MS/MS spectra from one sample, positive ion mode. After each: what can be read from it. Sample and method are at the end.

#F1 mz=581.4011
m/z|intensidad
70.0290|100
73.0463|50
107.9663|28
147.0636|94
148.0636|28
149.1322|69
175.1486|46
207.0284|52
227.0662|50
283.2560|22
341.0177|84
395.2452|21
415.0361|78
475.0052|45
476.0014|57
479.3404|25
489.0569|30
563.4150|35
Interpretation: By mass alone: 149.1322 C11H17+, 70.0290 C3H4NO+. No formula scored well. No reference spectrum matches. tR 293 s.

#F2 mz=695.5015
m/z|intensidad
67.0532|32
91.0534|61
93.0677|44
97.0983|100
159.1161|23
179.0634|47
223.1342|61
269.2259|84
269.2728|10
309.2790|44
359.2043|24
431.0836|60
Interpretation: By mass alone: 159.1161 C12H15+, 91.0534 C7H7+. Often a marker: 91.0534 (benzyl or tropylium); isomers are possible. No formula scored well. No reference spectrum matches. tR 304 s.

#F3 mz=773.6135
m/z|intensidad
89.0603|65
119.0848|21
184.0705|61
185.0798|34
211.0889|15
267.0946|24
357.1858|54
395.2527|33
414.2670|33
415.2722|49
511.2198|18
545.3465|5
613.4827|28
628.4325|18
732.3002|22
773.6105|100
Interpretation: By mass alone: 119.0848 C9H11+, 89.0603 C4H9O2+. Often a marker: 89.0603 (polyethylene glycol unit); isomers are possible. No formula scored well. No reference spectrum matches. tR 292 s.

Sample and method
Acquired on: 6560 Q-TOF LC/MS
Study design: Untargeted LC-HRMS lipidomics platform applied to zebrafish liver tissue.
Run type: pooled QC
Title: Lipidomics of zebrafish liver tissues
